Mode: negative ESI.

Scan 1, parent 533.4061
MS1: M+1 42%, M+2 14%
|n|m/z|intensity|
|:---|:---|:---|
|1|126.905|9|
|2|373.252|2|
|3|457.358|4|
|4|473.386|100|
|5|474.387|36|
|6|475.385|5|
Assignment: Ion formula probably C29H57O8-. This ion alone may not settle the call. Estimated probability 0.63. Retention 10.3 min.
Peak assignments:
m/z 473.386 C27H53O6- (C2H4O2 lost)

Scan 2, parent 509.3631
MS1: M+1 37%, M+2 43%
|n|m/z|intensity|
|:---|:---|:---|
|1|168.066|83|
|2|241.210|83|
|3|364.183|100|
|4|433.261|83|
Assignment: Ion formula probably C33H49O4-. A better scan would help confirm this. Some main peaks are unassigned, so the spectrum may be mixed. Retention 10.5 min.

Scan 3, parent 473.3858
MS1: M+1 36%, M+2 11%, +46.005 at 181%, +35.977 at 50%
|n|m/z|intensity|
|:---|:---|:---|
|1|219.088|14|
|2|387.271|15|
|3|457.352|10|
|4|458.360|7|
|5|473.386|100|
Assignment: Ion formula probably C27H53O6-. A better scan would help confirm this. Estimated probability 0.82. Retention 10.4 min.
Peak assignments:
m/z 473.386 precursor
m/z 457.352 C26H49O6- (CH4 lost)
m/z 219.088 C9H15O6-

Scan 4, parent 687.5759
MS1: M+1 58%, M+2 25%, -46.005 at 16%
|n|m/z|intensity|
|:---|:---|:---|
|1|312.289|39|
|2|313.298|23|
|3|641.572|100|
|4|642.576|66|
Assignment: Reads as inorganic or metal-containing ion. Estimated probability 0.80. Retention 10.4 min.

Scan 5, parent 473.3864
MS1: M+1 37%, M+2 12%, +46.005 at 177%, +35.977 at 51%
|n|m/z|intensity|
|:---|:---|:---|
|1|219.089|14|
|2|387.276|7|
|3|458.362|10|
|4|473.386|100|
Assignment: Ion formula probably C27H53O6-. A better scan would help confirm this. Estimated probability 0.82. Retention 10.5 min.
Peak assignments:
m/z 473.386 precursor
m/z 387.276 C21H39O6- (C6H14 lost)

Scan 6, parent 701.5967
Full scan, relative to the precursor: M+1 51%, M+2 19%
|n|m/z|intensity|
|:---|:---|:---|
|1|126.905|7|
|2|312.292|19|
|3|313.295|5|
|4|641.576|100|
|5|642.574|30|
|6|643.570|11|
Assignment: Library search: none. Formula candidates: C40H82N2O5P-, score 0.22. Mass differences fit C2H4O2 to 641.576. Retention 10.4 min.

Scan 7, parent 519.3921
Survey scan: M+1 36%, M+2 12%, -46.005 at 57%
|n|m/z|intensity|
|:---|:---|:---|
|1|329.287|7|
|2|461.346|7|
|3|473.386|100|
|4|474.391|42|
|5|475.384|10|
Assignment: Ion formula probably C28H55O8-. Estimated probability 0.72. Retention 10.5 min.
Peak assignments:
m/z 473.386 C27H53O6- (CH2O2 lost)

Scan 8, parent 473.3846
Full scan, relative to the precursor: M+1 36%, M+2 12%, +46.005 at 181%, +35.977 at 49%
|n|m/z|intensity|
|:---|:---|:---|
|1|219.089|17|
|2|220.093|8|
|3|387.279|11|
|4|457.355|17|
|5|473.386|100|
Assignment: Ion formula probably C27H53O6-. A better scan would help confirm this. Retention 10.4 min.

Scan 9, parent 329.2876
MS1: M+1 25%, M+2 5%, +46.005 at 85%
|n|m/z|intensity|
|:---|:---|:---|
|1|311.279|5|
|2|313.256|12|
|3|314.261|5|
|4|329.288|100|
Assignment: Ion formula probably C20H41OS-. A better scan would help confirm this. Estimated probability 0.70. Retention 10.4 min.
Peak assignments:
m/z 329.288 precursor
m/z 313.256 C19H37OS- (CH4 lost)
m/z 311.279 C20H39S- (H2O lost)

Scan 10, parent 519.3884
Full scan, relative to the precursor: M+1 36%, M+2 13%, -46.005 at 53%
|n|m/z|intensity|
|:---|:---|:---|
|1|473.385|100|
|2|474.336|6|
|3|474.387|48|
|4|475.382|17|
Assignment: Composition C28H55O8-; not identified further. A better scan would help confirm this. Estimated probability 0.92. Retention 10.4 min.
Peak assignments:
m/z 473.385 C27H53O6- (CH2O2 lost)

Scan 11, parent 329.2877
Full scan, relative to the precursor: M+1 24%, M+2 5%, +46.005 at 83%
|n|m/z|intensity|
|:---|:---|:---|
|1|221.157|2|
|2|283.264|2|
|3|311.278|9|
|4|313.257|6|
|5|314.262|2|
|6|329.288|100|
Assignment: Ion formula probably C20H41OS-. A better scan would help confirm this. Estimated probability 0.70. Retention 10.4 min.
Peak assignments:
m/z 329.288 precursor
m/z 313.257 C19H37OS- (CH4 lost)
m/z 311.278 C20H39S- (H2O lost)

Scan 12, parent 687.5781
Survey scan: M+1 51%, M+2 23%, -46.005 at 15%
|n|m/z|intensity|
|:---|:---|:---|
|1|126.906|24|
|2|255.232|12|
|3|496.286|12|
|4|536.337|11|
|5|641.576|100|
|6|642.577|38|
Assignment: Reads as inorganic or metal-containing ion. Estimated probability 0.80. Retention 10.4 min.

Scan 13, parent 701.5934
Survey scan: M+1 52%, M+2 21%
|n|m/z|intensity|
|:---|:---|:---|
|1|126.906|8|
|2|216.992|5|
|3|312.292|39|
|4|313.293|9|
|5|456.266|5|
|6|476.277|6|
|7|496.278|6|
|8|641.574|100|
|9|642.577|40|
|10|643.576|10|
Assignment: Ion formula probably C41H81O8-. This ion alone may not settle the call. Estimated probability 0.60. Retention 10.4 min.
Peak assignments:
m/z 641.574 C39H77O6- (C2H4O2 lost)

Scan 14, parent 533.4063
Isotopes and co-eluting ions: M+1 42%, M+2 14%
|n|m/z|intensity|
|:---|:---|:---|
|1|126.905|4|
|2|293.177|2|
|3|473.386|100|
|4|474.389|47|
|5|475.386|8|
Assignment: Ion formula probably C29H57O8-. This ion alone may not settle the call. Estimated probability 0.70. Retention 10.4 min.
Peak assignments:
m/z 473.386 C27H53O6- (C2H4O2 lost)

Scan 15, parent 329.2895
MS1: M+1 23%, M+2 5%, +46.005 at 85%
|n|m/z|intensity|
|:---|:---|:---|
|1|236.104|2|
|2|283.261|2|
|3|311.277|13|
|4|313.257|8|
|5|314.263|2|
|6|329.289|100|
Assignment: Ion formula probably C20H41OS-. A better scan would help confirm this. Estimated probability 0.70. Retention 10.4 min.
Peak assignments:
m/z 329.289 precursor
m/z 313.257 C19H37OS- (CH4 lost)
m/z 311.277 C20H39S- (H2O lost)

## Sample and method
Organism: Asparagopsis taxiformis
Acquired on: Bruker timsTOF
Run details: sampling year: 2023; time: Summer; material: gametophyte thalli; fractiontype: B'; sample source: sample; temp: 28
Dataset: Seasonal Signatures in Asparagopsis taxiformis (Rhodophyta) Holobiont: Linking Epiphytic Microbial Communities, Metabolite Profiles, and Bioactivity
